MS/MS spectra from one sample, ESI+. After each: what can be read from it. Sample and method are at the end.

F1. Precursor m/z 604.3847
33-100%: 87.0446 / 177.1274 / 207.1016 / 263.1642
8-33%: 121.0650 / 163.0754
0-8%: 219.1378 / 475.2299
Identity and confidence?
Tentatively Cc1cc(CCC(=O)OCCOCCOCCOC(=O)CCc2cc(C)c(O)c(C(C)(C)C)c2)cc(C(C)(C)C)c1O (C34H50O8, [M+NH4]+). Class: Benzene and substituted derivatives. Confidence 0.66. RT 8.1 min.
Ranked candidates for C34H50O8 [M+NH4]+: 66% Cc1cc(CCC(=O)OCCOCCOCCOC(=O)CCc2cc(C)c(O)c(C(C)(C)C)c2)cc(C(C)(C)C)c1O; 34% something else
Peak formulas, by exact mass: m/z 87.0446 C4H7O2+; m/z 121.0650 C8H9O+; m/z 163.0754 C10H11O2+; m/z 177.1274 C12H17O+; m/z 207.1016 C12H15O3+; m/z 219.1378 C14H19O2+; m/z 263.1642 C16H23O3+

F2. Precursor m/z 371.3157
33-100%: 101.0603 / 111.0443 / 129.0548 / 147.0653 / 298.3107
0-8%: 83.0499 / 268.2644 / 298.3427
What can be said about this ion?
Tentatively Di(2-ethylhexyl) adipate, CCCCC(CC)COC(=O)CCCCC(=O)OCC(CC)CCCC (C22H42O4, [M+H]+). Class: Fatty Acyls. Confidence 0.70. RT 7.9 min.
Ranked candidates for C22H42O4 [M+H]+: 70% Di(2-ethylhexyl) adipate, CCCCC(CC)COC(=O)CCCCC(=O)OCC(CC)CCCC; 5% bis(2,2,4-trimethylpentyl) hexanedioate, CC(C)CC(C)(C)COC(=O)CCCCC(=O)OCC(C)(C)CC(C)C; 4% Dioctyl adipate, CCCCCCCCOC(=O)CCCCC(=O)OCCCCCCCC; 21% something else
Peak formulas, by exact mass: m/z 83.0499 C5H7O+; m/z 101.0603 C5H9O2+; m/z 111.0443 C6H7O2+; m/z 129.0548 C6H9O3+; m/z 147.0653 C6H11O4+

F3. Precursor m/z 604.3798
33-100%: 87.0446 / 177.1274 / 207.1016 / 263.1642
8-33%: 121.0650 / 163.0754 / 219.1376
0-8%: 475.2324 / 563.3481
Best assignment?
Small ions: 121.0650 C8H9O+, 87.0446 C4H7O2+. Formula: undetermined. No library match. RT 8.1 min.

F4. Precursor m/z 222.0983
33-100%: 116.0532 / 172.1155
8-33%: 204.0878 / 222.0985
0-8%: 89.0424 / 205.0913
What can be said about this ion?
C9H20NOS2+; most likely C9H19NOS2 as [M+H]+. No structure assigned. Confidence 0.70. RT 8.4 min.
Ranked candidates for C9H19NOS2 [M+H]+: 33% hydroxy N,N-dibutylcarbamodithioate, CCCCN(CCCC)C(=S)SO; 67% something else
Peak formulas, by exact mass: m/z 89.0424 C4H9S+ (loss of C5H11NOS); m/z 116.0532 C5H10NS+ (loss of C4H10OS); m/z 172.1155 C9H18NS+ (loss of H2OS); m/z 204.0878 C9H18NS2+ (loss of H2O); m/z 222.0985 C9H20NOS2+ precursor

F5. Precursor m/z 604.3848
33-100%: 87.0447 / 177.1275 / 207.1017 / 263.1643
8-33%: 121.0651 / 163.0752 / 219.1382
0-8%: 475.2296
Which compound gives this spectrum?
Tentatively Cc1cc(CCC(=O)OCCOCCOCCOC(=O)CCc2cc(C)c(O)c(C(C)(C)C)c2)cc(C(C)(C)C)c1O (C34H50O8, [M+NH4]+). Class: Benzene and substituted derivatives. Confidence 0.66. RT 8.6 min.
Ranked candidates for C34H50O8 [M+NH4]+: 66% Cc1cc(CCC(=O)OCCOCCOCCOC(=O)CCc2cc(C)c(O)c(C(C)(C)C)c2)cc(C(C)(C)C)c1O; 34% something else
Peak formulas, by exact mass: m/z 87.0447 C4H7O2+; m/z 121.0651 C8H9O+; m/z 163.0752 C10H11O2+; m/z 177.1275 C12H17O+; m/z 207.1017 C12H15O3+; m/z 219.1382 C14H19O2+; m/z 263.1643 C16H23O3+

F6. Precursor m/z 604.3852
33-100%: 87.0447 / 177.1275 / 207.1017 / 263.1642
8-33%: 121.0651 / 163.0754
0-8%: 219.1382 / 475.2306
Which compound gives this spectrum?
Tentatively Cc1cc(CCC(=O)OCCOCCOCCOC(=O)CCc2cc(C)c(O)c(C(C)(C)C)c2)cc(C(C)(C)C)c1O (C34H50O8, [M+NH4]+). Class: Benzene and substituted derivatives. Confidence 0.66. RT 8.2 min.
Ranked candidates for C34H50O8 [M+NH4]+: 66% Cc1cc(CCC(=O)OCCOCCOCCOC(=O)CCc2cc(C)c(O)c(C(C)(C)C)c2)cc(C(C)(C)C)c1O; 34% something else
Peak formulas, by exact mass: m/z 87.0447 C4H7O2+; m/z 121.0651 C8H9O+; m/z 163.0754 C10H11O2+; m/z 177.1275 C12H17O+; m/z 207.1017 C12H15O3+; m/z 219.1382 C14H19O2+; m/z 263.1642 C16H23O3+

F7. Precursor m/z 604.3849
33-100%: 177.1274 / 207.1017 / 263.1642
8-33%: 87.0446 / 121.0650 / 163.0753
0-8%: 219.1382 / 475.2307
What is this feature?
Tentatively Cc1cc(CCC(=O)OCCOCCOCCOC(=O)CCc2cc(C)c(O)c(C(C)(C)C)c2)cc(C(C)(C)C)c1O (C34H50O8, [M+NH4]+). Class: Benzene and substituted derivatives. Confidence 0.66. RT 8.3 min.
Ranked candidates for C34H50O8 [M+NH4]+: 66% Cc1cc(CCC(=O)OCCOCCOCCOC(=O)CCc2cc(C)c(O)c(C(C)(C)C)c2)cc(C(C)(C)C)c1O; 34% something else
Peak formulas, by exact mass: m/z 87.0446 C4H7O2+; m/z 121.0650 C8H9O+; m/z 163.0753 C10H11O2+; m/z 177.1274 C12H17O+; m/z 207.1017 C12H15O3+; m/z 219.1382 C14H19O2+; m/z 263.1642 C16H23O3+

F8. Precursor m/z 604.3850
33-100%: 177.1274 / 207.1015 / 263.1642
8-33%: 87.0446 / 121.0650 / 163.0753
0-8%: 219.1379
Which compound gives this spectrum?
Tentatively Cc1cc(CCC(=O)OCCOCCOCCOC(=O)CCc2cc(C)c(O)c(C(C)(C)C)c2)cc(C(C)(C)C)c1O (C34H50O8, [M+NH4]+). Class: Benzene and substituted derivatives. Confidence 0.66. RT 8.5 min.
Ranked candidates for C34H50O8 [M+NH4]+: 66% Cc1cc(CCC(=O)OCCOCCOCCOC(=O)CCc2cc(C)c(O)c(C(C)(C)C)c2)cc(C(C)(C)C)c1O; 34% something else
Peak formulas, by exact mass: m/z 87.0446 C4H7O2+; m/z 121.0650 C8H9O+; m/z 163.0753 C10H11O2+; m/z 177.1274 C12H17O+; m/z 207.1015 C12H15O3+; m/z 219.1379 C14H19O2+; m/z 263.1642 C16H23O3+

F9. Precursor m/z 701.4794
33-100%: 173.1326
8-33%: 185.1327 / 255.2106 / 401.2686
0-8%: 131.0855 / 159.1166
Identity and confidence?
C45H65O6+; most likely C45H64O6 as [M+H]+. No structure assigned. Class: Prenol lipids. Confidence 0.84. RT 8.3 min.
Ranked candidates for C45H64O6 [M+H]+: 49% CC(C)c1ccc2c(c1)CCC1C(C)(C(=O)OCC(CO)(CO)COC(=O)C3(C)CCCC4(C)c5ccc(C(C)C)cc5CCC34)CCCC21C; 8% CC(C)c1ccc2c(c1)CCC1CC(C)(C(=O)OCC(CO)(CO)COC(=O)C3(C)CCC4(C)c5ccc(C(C)C)cc5CCC4C3)CCC21C; 4% CC(C)c1ccc2c(c1)CCC1C(C)C(C(=O)OCC(CO)(CO)COC(=O)C3(C)CCCC4(C)c5ccc(C(C)C)cc5CCC34)CCC21C; 39% something else
Peak formulas, by exact mass: m/z 131.0855 C10H11+; m/z 173.1326 C13H17+; m/z 185.1327 C14H17+; m/z 255.2106 C19H27+; m/z 401.2686 C25H37O4+

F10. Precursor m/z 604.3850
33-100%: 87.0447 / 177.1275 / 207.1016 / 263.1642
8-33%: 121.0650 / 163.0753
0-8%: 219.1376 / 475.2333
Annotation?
Tentatively Cc1cc(CCC(=O)OCCOCCOCCOC(=O)CCc2cc(C)c(O)c(C(C)(C)C)c2)cc(C(C)(C)C)c1O (C34H50O8, [M+NH4]+). Class: Benzene and substituted derivatives. Confidence 0.66. RT 8.6 min.
Ranked candidates for C34H50O8 [M+NH4]+: 66% Cc1cc(CCC(=O)OCCOCCOCCOC(=O)CCc2cc(C)c(O)c(C(C)(C)C)c2)cc(C(C)(C)C)c1O; 34% something else
Peak formulas, by exact mass: m/z 87.0447 C4H7O2+; m/z 121.0650 C8H9O+; m/z 163.0753 C10H11O2+; m/z 177.1275 C12H17O+; m/z 207.1016 C12H15O3+; m/z 219.1376 C14H19O2+; m/z 263.1642 C16H23O3+

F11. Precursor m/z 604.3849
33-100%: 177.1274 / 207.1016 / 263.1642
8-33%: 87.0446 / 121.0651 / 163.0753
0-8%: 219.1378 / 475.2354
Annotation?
Tentatively Cc1cc(CCC(=O)OCCOCCOCCOC(=O)CCc2cc(C)c(O)c(C(C)(C)C)c2)cc(C(C)(C)C)c1O (C34H50O8, [M+NH4]+). Class: Benzene and substituted derivatives. Confidence 0.66. RT 8.4 min.
Ranked candidates for C34H50O8 [M+NH4]+: 66% Cc1cc(CCC(=O)OCCOCCOCCOC(=O)CCc2cc(C)c(O)c(C(C)(C)C)c2)cc(C(C)(C)C)c1O; 34% something else
Peak formulas, by exact mass: m/z 87.0446 C4H7O2+; m/z 121.0651 C8H9O+; m/z 163.0753 C10H11O2+; m/z 177.1274 C12H17O+; m/z 207.1016 C12H15O3+; m/z 219.1378 C14H19O2+; m/z 263.1642 C16H23O3+

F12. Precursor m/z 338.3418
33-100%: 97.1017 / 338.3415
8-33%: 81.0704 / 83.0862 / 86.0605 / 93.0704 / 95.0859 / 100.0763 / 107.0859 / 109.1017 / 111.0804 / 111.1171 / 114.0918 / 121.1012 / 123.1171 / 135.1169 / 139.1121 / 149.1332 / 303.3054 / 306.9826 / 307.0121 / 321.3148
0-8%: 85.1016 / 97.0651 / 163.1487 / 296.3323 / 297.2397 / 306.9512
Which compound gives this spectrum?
C22H44NO+; most likely C22H43NO as [M+H]+. No structure assigned. Class: Fatty Acyls. Confidence 0.95. RT 8.4 min.
Peak formulas, by exact mass: m/z 81.0704 C6H9+; m/z 83.0862 C6H11+; m/z 85.1016 C6H13+; m/z 86.0605 C4H8NO+; m/z 93.0704 C7H9+; m/z 95.0859 C7H11+; m/z 97.0651 C6H9O+; m/z 97.1017 C7H13+; m/z 100.0763 C5H10NO+; m/z 107.0859 C8H11+; m/z 109.1017 C8H13+; m/z 111.0804 C7H11O+; m/z 111.1171 C8H15+; m/z 114.0918 C6H12NO+; m/z 121.1012 C9H13+; m/z 123.1171 C9H15+; m/z 135.1169 C10H15+; m/z 139.1121 C9H15O+ (loss of C13H29N); m/z 149.1332 C11H17+ (loss of C11H27NO); m/z 163.1487 C12H19+ (loss of C10H25NO); m/z 296.3323 C20H42N+ (loss of C2H2O); m/z 303.3054 C22H39+ (loss of H2O + NH3); m/z 338.3415 C22H44NO+ precursor

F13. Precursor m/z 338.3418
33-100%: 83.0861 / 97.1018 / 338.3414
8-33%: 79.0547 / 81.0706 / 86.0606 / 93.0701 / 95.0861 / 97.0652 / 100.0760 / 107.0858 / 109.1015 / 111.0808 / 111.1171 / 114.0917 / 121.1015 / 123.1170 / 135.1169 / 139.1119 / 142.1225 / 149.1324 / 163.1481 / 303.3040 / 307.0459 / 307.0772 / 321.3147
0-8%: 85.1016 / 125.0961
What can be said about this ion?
C22H44NO+; most likely C22H43NO as [M+H]+. No structure assigned. Class: Fatty Acyls. Confidence 0.97. RT 8.3 min.
Peak formulas, by exact mass: m/z 79.0547 C6H7+; m/z 81.0706 C6H9+; m/z 83.0861 C6H11+; m/z 85.1016 C6H13+; m/z 86.0606 C4H8NO+; m/z 93.0701 C7H9+; m/z 95.0861 C7H11+; m/z 97.0652 C6H9O+; m/z 97.1018 C7H13+; m/z 100.0760 C5H10NO+; m/z 107.0858 C8H11+; m/z 109.1015 C8H13+; m/z 111.0808 C7H11O+; m/z 111.1171 C8H15+; m/z 114.0917 C6H12NO+; m/z 121.1015 C9H13+; m/z 123.1170 C9H15+; m/z 125.0961 C8H13O+; m/z 135.1169 C10H15+; m/z 139.1119 C9H15O+ (loss of C13H29N); m/z 142.1225 C8H16NO+ (loss of C14H28); m/z 149.1324 C11H17+ (loss of C11H27NO); m/z 163.1481 C12H19+ (loss of C10H25NO); m/z 338.3414 C22H44NO+ precursor

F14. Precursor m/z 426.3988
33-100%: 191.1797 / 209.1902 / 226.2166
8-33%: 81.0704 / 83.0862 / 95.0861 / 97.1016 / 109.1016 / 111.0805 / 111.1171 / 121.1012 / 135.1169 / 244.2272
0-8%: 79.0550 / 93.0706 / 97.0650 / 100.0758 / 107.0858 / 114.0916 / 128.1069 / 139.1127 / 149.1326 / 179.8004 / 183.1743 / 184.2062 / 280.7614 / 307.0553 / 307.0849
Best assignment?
Small ions: 149.1326 C11H17+, 135.1169 C10H15+, 121.1012 C9H13+, 114.0916 C6H12NO+, 111.1171 C8H15+, 111.0805 C7H11O+, 109.1016 C8H13+, 107.0858 C8H11+, 100.0758 C5H10NO+, 97.1016 C7H13+, 97.0650 C6H9O+, 95.0861 C7H11+, 93.0706 C7H9+, 83.0862 C6H11+, 81.0704 C6H9+. Formula: undetermined. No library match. RT 8.4 min.

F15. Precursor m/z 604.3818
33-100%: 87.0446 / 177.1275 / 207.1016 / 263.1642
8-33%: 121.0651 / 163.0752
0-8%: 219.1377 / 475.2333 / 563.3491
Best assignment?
Tentatively Cc1cc(CCC(=O)OCCOCCOCCOC(=O)CCc2cc(C)c(O)c(C(C)(C)C)c2)cc(C(C)(C)C)c1O (C34H50O8, [M+NH4]+). Class: Benzene and substituted derivatives. Confidence 0.66. RT 8.1 min.
Ranked candidates for C34H50O8 [M+NH4]+: 66% Cc1cc(CCC(=O)OCCOCCOCCOC(=O)CCc2cc(C)c(O)c(C(C)(C)C)c2)cc(C(C)(C)C)c1O; 34% something else
Peak formulas, by exact mass: m/z 87.0446 C4H7O2+; m/z 121.0651 C8H9O+; m/z 163.0752 C10H11O2+; m/z 177.1275 C12H17O+; m/z 207.1016 C12H15O3+; m/z 219.1377 C14H19O2+; m/z 263.1642 C16H23O3+

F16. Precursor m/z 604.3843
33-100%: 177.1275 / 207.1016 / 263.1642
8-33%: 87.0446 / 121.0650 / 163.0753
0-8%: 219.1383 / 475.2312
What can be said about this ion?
Tentatively Cc1cc(CCC(=O)OCCOCCOCCOC(=O)CCc2cc(C)c(O)c(C(C)(C)C)c2)cc(C(C)(C)C)c1O (C34H50O8, [M+NH4]+). Class: Benzene and substituted derivatives. Confidence 0.66. RT 7.9 min.
Ranked candidates for C34H50O8 [M+NH4]+: 66% Cc1cc(CCC(=O)OCCOCCOCCOC(=O)CCc2cc(C)c(O)c(C(C)(C)C)c2)cc(C(C)(C)C)c1O; 34% something else
Peak formulas, by exact mass: m/z 87.0446 C4H7O2+; m/z 121.0650 C8H9O+; m/z 163.0753 C10H11O2+; m/z 177.1275 C12H17O+; m/z 207.1016 C12H15O3+; m/z 219.1383 C14H19O2+; m/z 263.1642 C16H23O3+

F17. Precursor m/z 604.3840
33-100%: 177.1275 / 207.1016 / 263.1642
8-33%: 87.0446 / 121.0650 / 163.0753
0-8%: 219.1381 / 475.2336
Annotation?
Tentatively Cc1cc(CCC(=O)OCCOCCOCCOC(=O)CCc2cc(C)c(O)c(C(C)(C)C)c2)cc(C(C)(C)C)c1O (C34H50O8, [M+NH4]+). Class: Benzene and substituted derivatives. Confidence 0.66. RT 8.0 min.
Ranked candidates for C34H50O8 [M+NH4]+: 66% Cc1cc(CCC(=O)OCCOCCOCCOC(=O)CCc2cc(C)c(O)c(C(C)(C)C)c2)cc(C(C)(C)C)c1O; 34% something else
Peak formulas, by exact mass: m/z 87.0446 C4H7O2+; m/z 121.0650 C8H9O+; m/z 163.0753 C10H11O2+; m/z 177.1275 C12H17O+; m/z 207.1016 C12H15O3+; m/z 219.1381 C14H19O2+; m/z 263.1642 C16H23O3+; m/z 475.2336 C26H35O8+ (loss of C8H19N)

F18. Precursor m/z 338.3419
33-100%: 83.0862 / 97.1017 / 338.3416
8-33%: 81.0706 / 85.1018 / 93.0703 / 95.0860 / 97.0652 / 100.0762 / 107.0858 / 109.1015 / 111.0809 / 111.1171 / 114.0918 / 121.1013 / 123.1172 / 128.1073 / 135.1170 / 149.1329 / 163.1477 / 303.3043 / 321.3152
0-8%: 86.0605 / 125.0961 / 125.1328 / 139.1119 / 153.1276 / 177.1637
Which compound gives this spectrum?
C22H44NO+; most likely C22H43NO as [M+H]+. No structure assigned. Class: Fatty Acyls. Confidence 0.98. RT 8.3 min.
Peak formulas, by exact mass: m/z 81.0706 C6H9+; m/z 83.0862 C6H11+; m/z 85.1018 C6H13+; m/z 86.0605 C4H8NO+; m/z 93.0703 C7H9+; m/z 95.0860 C7H11+; m/z 97.0652 C6H9O+; m/z 97.1017 C7H13+; m/z 100.0762 C5H10NO+; m/z 107.0858 C8H11+; m/z 109.1015 C8H13+; m/z 111.0809 C7H11O+; m/z 111.1171 C8H15+; m/z 114.0918 C6H12NO+; m/z 121.1013 C9H13+; m/z 123.1172 C9H15+; m/z 125.0961 C8H13O+; m/z 125.1328 C9H17+; m/z 128.1073 C7H14NO+; m/z 135.1170 C10H15+; m/z 139.1119 C9H15O+ (loss of C13H29N); m/z 149.1329 C11H17+ (loss of C11H27NO); m/z 153.1276 C10H17O+ (loss of C12H27N); m/z 163.1477 C12H19+ (loss of C10H25NO); m/z 177.1637 C13H21+ (loss of C9H23NO); m/z 303.3043 C22H39+ (loss of H2O + NH3); m/z 321.3152 C22H41O+ (loss of NH3); m/z 338.3416 C22H44NO+ precursor

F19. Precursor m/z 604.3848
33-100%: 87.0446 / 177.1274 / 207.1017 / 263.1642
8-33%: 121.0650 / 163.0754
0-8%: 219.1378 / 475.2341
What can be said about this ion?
Tentatively Cc1cc(CCC(=O)OCCOCCOCCOC(=O)CCc2cc(C)c(O)c(C(C)(C)C)c2)cc(C(C)(C)C)c1O (C34H50O8, [M+NH4]+). Class: Benzene and substituted derivatives. Confidence 0.66. RT 7.8 min.
Ranked candidates for C34H50O8 [M+NH4]+: 66% Cc1cc(CCC(=O)OCCOCCOCCOC(=O)CCc2cc(C)c(O)c(C(C)(C)C)c2)cc(C(C)(C)C)c1O; 34% something else
Peak formulas, by exact mass: m/z 87.0446 C4H7O2+; m/z 121.0650 C8H9O+; m/z 163.0754 C10H11O2+; m/z 177.1274 C12H17O+; m/z 207.1017 C12H15O3+; m/z 219.1378 C14H19O2+; m/z 263.1642 C16H23O3+; m/z 475.2341 C26H35O8+ (loss of C8H19N)

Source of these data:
MS platform: Q-Exactive
Run type: pooled QC
Data set: Non-targted MS/MS Natural Product Screening of Pseudomonas strains
Tags: Natural Product Discovery, Pseudomonas, MS/MS
Accession: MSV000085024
